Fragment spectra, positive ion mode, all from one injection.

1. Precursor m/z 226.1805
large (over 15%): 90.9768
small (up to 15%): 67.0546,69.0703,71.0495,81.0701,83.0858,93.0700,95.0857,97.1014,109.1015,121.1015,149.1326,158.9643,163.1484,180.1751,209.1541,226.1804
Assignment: Best ion formula, uncertain: C13H24NO2+. Much of the strong signal is not assigned to this ion. tR 3.8 min.

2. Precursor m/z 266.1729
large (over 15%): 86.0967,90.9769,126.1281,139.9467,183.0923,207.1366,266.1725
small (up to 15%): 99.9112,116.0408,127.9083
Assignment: The ion is C13H25NNaO3+. This ion alone may not settle the call. tR 3.8 min.

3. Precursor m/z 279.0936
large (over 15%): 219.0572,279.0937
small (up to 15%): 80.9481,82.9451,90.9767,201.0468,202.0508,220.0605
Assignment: Best ion formula, uncertain: C18H16OP+. tR 4.2 min.

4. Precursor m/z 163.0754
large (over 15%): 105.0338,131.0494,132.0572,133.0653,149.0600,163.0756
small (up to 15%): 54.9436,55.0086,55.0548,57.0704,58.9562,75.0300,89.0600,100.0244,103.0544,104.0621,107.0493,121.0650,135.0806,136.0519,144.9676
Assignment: Best ion formula, uncertain: C10H11O2+. tR 4.1 min.
Peaks:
55.0548: C4H7+ (C6H4O2 lost)
103.0544: C8H7+ (C2H4O2 lost)
104.0621: C8H8+•
105.0338: C7H5O+ (C3H6O lost)
107.0493: C7H7O+ (C3H4O lost)
121.0650: C8H9O+ (C2H2O lost)
131.0494: C9H7O+ (CH4O lost)
132.0572: C9H8O+•
133.0653: C9H9O+ (CH2O lost)
135.0806: C9H11O+ (CO lost)
149.0600: C9H9O2+ (CH2 lost)
163.0756: C10H11O2+ (precursor)
Chance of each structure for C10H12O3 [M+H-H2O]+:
methyl 4-(1-hydroxyethyl)benzoate, COC(=O)c1ccc(C(C)O)cc1: 0.25
something else: 0.75

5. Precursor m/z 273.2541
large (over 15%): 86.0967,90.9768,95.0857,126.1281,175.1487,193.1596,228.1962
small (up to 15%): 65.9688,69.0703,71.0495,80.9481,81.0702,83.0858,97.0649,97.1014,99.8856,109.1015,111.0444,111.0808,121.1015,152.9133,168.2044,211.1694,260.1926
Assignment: Mass differences fit C2H7N to 228.1962. By mass alone: 126.1281 C8H16N+, 109.1015 C8H13+, 97.1014 C7H13+, 95.0857 C7H11+, 86.0967 C5H12N+, 83.0858 C6H11+, 81.0702 C6H9+, 71.0495 C4H7O+, 69.0703 C5H9+. No confident formula. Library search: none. tR 4.1 min.

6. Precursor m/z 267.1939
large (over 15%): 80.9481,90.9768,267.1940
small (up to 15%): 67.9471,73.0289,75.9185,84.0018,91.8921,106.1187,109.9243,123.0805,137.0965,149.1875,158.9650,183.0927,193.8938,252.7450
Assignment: Best ion formula, uncertain: C14H28NaO3+. This ion alone may not settle the call. tR 3.8 min.

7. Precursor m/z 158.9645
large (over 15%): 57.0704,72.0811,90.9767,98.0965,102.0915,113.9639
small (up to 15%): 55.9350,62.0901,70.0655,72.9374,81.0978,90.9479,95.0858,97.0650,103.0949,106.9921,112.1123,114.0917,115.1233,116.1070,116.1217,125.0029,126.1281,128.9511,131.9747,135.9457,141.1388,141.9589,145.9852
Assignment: Likely inorganic or metal-containing ion. A better scan would help confirm this. tR 4.1 min.

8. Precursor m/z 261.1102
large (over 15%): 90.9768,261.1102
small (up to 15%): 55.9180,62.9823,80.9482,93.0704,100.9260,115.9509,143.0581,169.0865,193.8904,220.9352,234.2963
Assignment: Likely inorganic or metal-containing ion. tR 3.9 min.

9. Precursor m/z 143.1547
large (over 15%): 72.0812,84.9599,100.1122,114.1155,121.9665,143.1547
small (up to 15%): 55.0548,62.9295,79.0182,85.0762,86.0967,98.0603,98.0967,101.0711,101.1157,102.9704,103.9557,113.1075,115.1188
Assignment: Ion C8H19N2+, likely [M+H]+ of C8H18N2; structure open. tR 4.0 min.
Peaks:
72.0812: C4H10N+ (C4H9N lost)
85.0762: C4H9N2+ (C4H10 lost)
98.0967: C6H12N+ (C2H7N lost)
100.1122: C6H14N+ (C2H5N lost)
113.1075: C6H13N2+ (C2H6 lost)
143.1547: C8H19N2+ (precursor)

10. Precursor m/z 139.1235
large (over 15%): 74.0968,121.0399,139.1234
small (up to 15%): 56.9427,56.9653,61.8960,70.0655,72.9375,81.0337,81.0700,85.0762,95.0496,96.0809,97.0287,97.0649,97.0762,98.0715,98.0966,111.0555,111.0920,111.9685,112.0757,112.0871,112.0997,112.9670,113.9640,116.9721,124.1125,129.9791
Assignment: Best ion formula, uncertain: C8H15N2+. A better scan would help confirm this. tR 4.1 min.

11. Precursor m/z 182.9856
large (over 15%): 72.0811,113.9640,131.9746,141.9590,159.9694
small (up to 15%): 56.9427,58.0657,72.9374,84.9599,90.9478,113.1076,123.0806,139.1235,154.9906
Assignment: Likely inorganic or metal-containing ion. tR 4.1 min.

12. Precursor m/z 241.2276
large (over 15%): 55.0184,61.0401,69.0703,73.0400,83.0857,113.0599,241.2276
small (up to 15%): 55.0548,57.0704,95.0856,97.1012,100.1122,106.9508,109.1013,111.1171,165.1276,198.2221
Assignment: Ion C14H29N2O+, likely [M+H]+ of C14H28N2O; structure open. tR 4.2 min.
Peaks:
55.0184: C3H3O+ (C11H26N2 lost)
55.0548: C4H7+ (C10H22N2O lost)
57.0704: C4H9+ (C10H20N2O lost)
69.0703: C5H9+ (C9H20N2O lost)
73.0400: C2H5N2O+ (C12H24 lost)
83.0857: C6H11+ (C8H18N2O lost)
97.1012: C7H13+ (C7H16N2O lost)
100.1122: C6H14N+ (C8H15NO lost)
111.1171: C8H15+ (C6H14N2O lost)
198.2221: C13H28N+ (HNCO lost)
241.2276: C14H29N2O+ (precursor)
Chance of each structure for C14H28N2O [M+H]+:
4-undecylimidazolidin-2-one, CCCCCCCCCCCC1CNC(=O)N1: 0.08
5,5-dipentyl-1,3-diazinan-2-one, CCCCCC1(CCCCC)CNC(=O)NC1: 0.07
4,5,6-tri(propan-2-yl)-1,3-diazepan-2-one, CC(C)C1CNC(=O)NC(C(C)C)C1C(C)C: 0.04
CCCCCC1(CCCCC)CCNC(=O)N1 (in silico): 0.03
something else: 0.78

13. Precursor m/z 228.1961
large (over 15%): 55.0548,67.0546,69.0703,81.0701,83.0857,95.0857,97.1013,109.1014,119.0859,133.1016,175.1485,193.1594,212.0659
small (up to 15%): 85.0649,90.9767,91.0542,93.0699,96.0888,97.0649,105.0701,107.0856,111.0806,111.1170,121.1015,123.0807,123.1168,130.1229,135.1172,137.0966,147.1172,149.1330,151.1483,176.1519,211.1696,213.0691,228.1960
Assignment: The ion is C13H26NO2+. Likely class: Fatty Acyls. tR 4.1 min.
Peaks:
55.0548: C4H7+ (C9H19NO2 lost)
67.0546: C5H7+ (C8H19NO2 lost)
69.0703: C5H9+ (C8H17NO2 lost)
81.0701: C6H9+ (C7H17NO2 lost)
83.0857: C6H11+ (C7H15NO2 lost)
85.0649: C5H9O+ (C8H17NO lost)
91.0542: C7H7+ (C6H19NO2 lost)
93.0699: C7H9+ (C6H17NO2 lost)
95.0857: C7H11+ (C6H15NO2 lost)
97.0649: C6H9O+ (C7H17NO lost)
97.1013: C7H13+ (C6H13NO2 lost)
105.0701: C8H9+ (C5H17NO2 lost)
107.0856: C8H11+ (C5H15NO2 lost)
109.1014: C8H13+ (C5H13NO2 lost)
111.0806: C7H11O+ (C6H15NO lost)
111.1170: C8H15+ (C5H11NO2 lost)
119.0859: C9H11+ (C4H15NO2 lost)
121.1015: C9H13+ (C4H13NO2 lost)
123.0807: C8H11O+ (C5H15NO lost)
123.1168: C9H15+ (C4H11NO2 lost)
130.1229: C7H16NO+ (C6H10O lost)
133.1016: C10H13+ (C3H13NO2 lost)
135.1172: C10H15+ (C3H11NO2 lost)
147.1172: C11H15+ (C2H11NO2 lost)
149.1330: C11H17+ (C2H9NO2 lost)
151.1483: C11H19+ (C2H7NO2 lost)
175.1485: C13H19+ (2 H2O + NH3 lost)
193.1594: C13H21O+ (H2O + NH3 lost)
211.1696: C13H23O2+ (NH3 lost)
228.1960: C13H26NO2+ (precursor)

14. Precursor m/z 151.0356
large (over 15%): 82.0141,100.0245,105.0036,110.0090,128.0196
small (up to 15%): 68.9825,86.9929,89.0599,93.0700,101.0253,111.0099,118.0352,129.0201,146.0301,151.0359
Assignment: Likely magnesium adduct ion: MgC5H7N2O2+. tR 4.1 min.

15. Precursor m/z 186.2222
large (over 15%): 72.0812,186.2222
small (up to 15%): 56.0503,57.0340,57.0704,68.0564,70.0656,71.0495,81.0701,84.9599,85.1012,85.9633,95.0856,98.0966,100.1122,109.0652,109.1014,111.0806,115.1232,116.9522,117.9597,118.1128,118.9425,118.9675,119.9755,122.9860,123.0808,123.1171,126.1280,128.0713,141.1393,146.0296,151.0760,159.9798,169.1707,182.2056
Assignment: The ion is C12H28N+. tR 3.9 min.

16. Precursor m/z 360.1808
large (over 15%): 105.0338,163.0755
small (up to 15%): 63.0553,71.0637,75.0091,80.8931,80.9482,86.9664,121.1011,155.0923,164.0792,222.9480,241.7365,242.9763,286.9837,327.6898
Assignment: Ion C20H26NO5+, likely [M+NH4]+ of C20H22O5; structure open. A better scan would help confirm this. tR 4.0 min.
Peaks:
105.0338: C7H5O+
121.1011: C9H13+
163.0755: C10H11O2+ (C10H15NO3 lost)
Chance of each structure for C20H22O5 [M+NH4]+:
Di(propylene glycol) dibenzoate, CC(COCC(C)OC(=O)c1ccccc1)OC(=O)c1ccccc1: 0.25
2-(2-benzoyloxypropoxy)propyl benzoate, CC(COC(=O)c1ccccc1)OCC(C)OC(=O)c1ccccc1: 0.11
3-(3-benzoyloxypropoxy)propyl benzoate, O=C(OCCCOCCCOC(=O)c1ccccc1)c1ccccc1: 0.08
2-(1-benzoyloxypropan-2-yloxy)propyl benzoate, CC(COC(=O)c1ccccc1)OC(C)COC(=O)c1ccccc1: 0.04
something else: 0.52

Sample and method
Organism: Homo sapiens
Acquired on: Q Exactive
Material: serum
Study: U19 T1000 Serum Untargeted Metabolomics
